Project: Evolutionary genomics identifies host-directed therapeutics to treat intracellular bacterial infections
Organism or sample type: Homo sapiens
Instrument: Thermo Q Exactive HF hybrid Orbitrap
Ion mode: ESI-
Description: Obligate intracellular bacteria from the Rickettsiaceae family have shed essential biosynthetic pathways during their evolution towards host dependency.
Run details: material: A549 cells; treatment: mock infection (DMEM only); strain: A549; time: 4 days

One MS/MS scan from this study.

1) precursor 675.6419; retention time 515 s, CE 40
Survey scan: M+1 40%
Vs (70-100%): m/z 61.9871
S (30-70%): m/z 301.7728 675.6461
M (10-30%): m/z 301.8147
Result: Reads as inorganic or metal-containing ion.
